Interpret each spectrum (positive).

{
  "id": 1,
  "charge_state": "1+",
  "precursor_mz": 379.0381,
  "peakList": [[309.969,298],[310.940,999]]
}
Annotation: Reads as inorganic or metal-containing ion. A better scan would help confirm this. Confidence 0.78. tR 1724 s. CE 35.

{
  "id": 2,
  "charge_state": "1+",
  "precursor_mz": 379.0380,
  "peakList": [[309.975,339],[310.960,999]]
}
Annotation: Reads as inorganic or metal-containing ion. A better scan would help confirm this. Confidence 0.78. tR 1728 s. CE 35.

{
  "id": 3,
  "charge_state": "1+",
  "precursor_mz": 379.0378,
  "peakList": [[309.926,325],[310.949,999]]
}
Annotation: Reads as inorganic or metal-containing ion. A better scan would help confirm this. Confidence 0.78. tR 1743 s. CE 35.

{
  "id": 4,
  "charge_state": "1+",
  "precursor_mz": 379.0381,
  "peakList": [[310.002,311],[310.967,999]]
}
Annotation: Reads as inorganic or metal-containing ion. A better scan would help confirm this. Confidence 0.78. tR 1739 s. CE 35.

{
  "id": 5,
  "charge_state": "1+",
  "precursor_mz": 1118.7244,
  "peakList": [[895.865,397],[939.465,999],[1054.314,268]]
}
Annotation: Best ion formula, uncertain: C60H96N9O11+. This ion alone may not settle the call. Much of the strong signal is not assigned to this ion. tR 1778 s. CE 35.

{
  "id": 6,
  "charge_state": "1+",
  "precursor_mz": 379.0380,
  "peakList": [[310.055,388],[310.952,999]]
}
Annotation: Reads as inorganic or metal-containing ion. A better scan would help confirm this. Confidence 0.78. tR 1741 s. CE 35.

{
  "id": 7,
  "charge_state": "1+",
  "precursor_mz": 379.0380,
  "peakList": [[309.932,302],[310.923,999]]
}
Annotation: Reads as inorganic or metal-containing ion. A better scan would help confirm this. Confidence 0.78. tR 1734 s. CE 35.

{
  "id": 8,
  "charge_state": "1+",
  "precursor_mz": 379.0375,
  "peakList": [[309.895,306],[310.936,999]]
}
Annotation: Reads as inorganic or metal-containing ion. A better scan would help confirm this. Confidence 0.78. tR 1726 s. CE 35.

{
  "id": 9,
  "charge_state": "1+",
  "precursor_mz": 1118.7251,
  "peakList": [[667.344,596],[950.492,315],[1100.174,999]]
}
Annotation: Best ion formula, uncertain: C60H96N9O11+. This ion alone may not settle the call. Much of the strong signal is not assigned to this ion. tR 1789 s. CE 35.

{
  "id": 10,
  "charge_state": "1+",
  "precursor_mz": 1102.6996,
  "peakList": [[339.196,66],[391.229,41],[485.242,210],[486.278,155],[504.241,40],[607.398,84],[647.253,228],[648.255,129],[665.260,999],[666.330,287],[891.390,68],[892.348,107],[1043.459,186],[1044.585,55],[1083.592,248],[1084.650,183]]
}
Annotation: [M+H]+ of C60H92N8O11; a weak lead is Aureobasidin A, CCC(C)C1NC(=O)C2CCCN2C(=O)C(Cc2ccccc2)N(C)C(=O)C(Cc2ccccc2)NC(=O)C(C(C)C)N(C)C(=O)C(C(C)CC)OC(=O)C(C(C)(C)O)N(C)C(=O)C(CC(C)C)NC(=O)C(C(C)C)N(C)C1=O or something close to it. What was isolated is the M+1 isotope of that ion. Confidence 0.52. tR 1768 s. CE 35.

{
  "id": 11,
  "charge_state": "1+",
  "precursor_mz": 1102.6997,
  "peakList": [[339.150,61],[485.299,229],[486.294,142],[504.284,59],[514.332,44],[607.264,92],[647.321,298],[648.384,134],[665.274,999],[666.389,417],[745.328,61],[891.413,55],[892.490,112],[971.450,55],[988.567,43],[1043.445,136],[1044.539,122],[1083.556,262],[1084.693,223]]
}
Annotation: [M+H]+ of C60H92N8O11; a weak lead is Aureobasidin A, CCC(C)C1NC(=O)C2CCCN2C(=O)C(Cc2ccccc2)N(C)C(=O)C(Cc2ccccc2)NC(=O)C(C(C)C)N(C)C(=O)C(C(C)CC)OC(=O)C(C(C)(C)O)N(C)C(=O)C(CC(C)C)NC(=O)C(C(C)C)N(C)C1=O or something close to it. What was isolated is the M+1 isotope of that ion. Confidence 0.52. tR 1743 s. CE 35.

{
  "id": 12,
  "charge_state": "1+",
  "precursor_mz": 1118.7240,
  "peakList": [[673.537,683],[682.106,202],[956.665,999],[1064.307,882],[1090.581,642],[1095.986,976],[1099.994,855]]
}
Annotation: Best ion formula, uncertain: C60H96N9O11+. This ion alone may not settle the call. Much of the strong signal is not assigned to this ion. tR 1811 s. CE 35.

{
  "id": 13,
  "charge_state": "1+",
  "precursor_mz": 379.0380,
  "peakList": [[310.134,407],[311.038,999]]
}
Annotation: Reads as inorganic or metal-containing ion. A better scan would help confirm this. Confidence 0.78. tR 1737 s. CE 35.

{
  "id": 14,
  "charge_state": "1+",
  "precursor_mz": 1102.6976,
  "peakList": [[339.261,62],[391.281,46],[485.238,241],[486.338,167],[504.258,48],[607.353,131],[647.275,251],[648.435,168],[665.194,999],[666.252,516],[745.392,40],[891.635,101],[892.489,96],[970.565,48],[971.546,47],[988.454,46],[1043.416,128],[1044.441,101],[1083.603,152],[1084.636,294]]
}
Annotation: [M+H]+ of C60H92N8O11; a weak lead is Aureobasidin A, CCC(C)C1NC(=O)C2CCCN2C(=O)C(Cc2ccccc2)N(C)C(=O)C(Cc2ccccc2)NC(=O)C(C(C)C)N(C)C(=O)C(C(C)CC)OC(=O)C(C(C)(C)O)N(C)C(=O)C(CC(C)C)NC(=O)C(C(C)C)N(C)C1=O or something close to it. What was isolated is the M+1 isotope of that ion. Confidence 0.52. tR 1790 s. CE 35.

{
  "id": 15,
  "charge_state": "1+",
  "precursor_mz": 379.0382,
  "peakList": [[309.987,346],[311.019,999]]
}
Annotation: Reads as inorganic or metal-containing ion. A better scan would help confirm this. Confidence 0.78. tR 1730 s. CE 35.

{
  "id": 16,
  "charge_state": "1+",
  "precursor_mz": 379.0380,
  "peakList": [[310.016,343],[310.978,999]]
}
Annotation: Reads as inorganic or metal-containing ion. A better scan would help confirm this. Confidence 0.78. tR 1732 s. CE 35.

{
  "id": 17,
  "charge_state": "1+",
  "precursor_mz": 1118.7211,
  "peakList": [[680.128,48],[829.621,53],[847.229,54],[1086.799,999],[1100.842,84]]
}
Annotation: Best ion formula, uncertain: C60H96N9O11+. This ion alone may not settle the call. Much of the strong signal is not assigned to this ion. tR 1731 s. CE 35.

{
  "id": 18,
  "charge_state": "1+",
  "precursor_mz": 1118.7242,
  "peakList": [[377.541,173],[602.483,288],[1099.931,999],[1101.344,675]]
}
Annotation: Best ion formula, uncertain: C60H96N9O11+. This ion alone may not settle the call. Much of the strong signal is not assigned to this ion. tR 1780 s. CE 35.

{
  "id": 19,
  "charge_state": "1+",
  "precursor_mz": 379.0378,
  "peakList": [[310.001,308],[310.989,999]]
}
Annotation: Reads as inorganic or metal-containing ion. A better scan would help confirm this. Confidence 0.78. tR 1721 s. CE 35.

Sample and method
Species named by the depositors: Brassica oleracea var. capitata
MS platform: LTQ-FT (Thermo Fisher Scientific)
Sample: cultivar: Kinkei201gou; organism: Brassica oleracea var. capitata; tissue: leaf
Data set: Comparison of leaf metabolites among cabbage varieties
